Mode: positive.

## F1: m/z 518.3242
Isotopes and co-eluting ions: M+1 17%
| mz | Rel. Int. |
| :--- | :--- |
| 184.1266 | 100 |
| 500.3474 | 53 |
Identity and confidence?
A weak lead: LPC 18:3, C26H48NO7P, [M+H]+. This scan alone may not settle the call. Estimated probability 0.66. Observed at 2223 s. Energy setting: 35.

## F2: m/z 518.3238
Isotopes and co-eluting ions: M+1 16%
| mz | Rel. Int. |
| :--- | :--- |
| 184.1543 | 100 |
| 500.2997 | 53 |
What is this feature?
Tentative composition C26H49NO7P+. This scan alone may not settle the call. Much of the strong signal is not assigned to this ion. Observed at 2224 s. Energy setting: 35.

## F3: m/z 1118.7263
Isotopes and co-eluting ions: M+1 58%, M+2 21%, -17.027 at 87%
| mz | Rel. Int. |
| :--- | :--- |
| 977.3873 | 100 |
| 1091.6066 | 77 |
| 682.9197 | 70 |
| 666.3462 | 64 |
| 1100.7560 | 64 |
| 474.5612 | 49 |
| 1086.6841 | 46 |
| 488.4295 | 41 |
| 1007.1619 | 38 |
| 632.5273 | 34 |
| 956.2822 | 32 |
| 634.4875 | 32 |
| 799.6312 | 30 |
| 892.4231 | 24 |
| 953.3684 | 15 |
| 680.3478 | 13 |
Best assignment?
Tentative composition C60H96N9O11+. Another ion of the same compound would help confirm this. Much of the strong signal is not assigned to this ion. Observed at 2238 s. Energy setting: 35.

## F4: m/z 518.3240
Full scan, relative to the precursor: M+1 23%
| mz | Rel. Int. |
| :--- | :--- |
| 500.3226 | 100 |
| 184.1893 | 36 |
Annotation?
Tentative composition C26H49NO7P+. This scan alone may not settle the call. Much of the strong signal is not assigned to this ion. Observed at 2252 s. Energy setting: 35.

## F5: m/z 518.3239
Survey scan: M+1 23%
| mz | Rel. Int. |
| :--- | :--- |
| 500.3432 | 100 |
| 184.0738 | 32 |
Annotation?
Tentative composition C26H49NO7P+. Much of the strong signal is not assigned to this ion. Observed at 2254 s. Energy setting: 35.

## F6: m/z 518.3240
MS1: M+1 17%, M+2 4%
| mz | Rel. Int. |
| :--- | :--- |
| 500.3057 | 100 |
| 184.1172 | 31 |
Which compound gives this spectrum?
Tentative composition C26H49NO7P+. This scan alone may not settle the call. Observed at 2255 s. Energy setting: 35.

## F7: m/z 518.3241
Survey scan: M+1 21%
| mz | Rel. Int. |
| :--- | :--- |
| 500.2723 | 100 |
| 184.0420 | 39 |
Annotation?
The ion is C26H49NO7P+. This scan alone may not settle the call. Much of the strong signal is not assigned to this ion. Observed at 2257 s. Energy setting: 35.

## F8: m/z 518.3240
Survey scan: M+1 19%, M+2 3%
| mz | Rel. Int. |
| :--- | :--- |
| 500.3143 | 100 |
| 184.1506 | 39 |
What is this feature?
Tentative composition C26H49NO7P+. This scan alone may not settle the call. Estimated probability 0.69. Observed at 2259 s. Energy setting: 35.
Fragment ions: 500.3143 = C26H47NO6P+ (H2O lost)

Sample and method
Study organism: Brassica oleracea var. capitata
Instrument: LTQ-FT (Thermo Fisher Scientific)
Run details: organism: Brassica oleracea var. capitata; cultivar: T-767; tissue: leaf
Study: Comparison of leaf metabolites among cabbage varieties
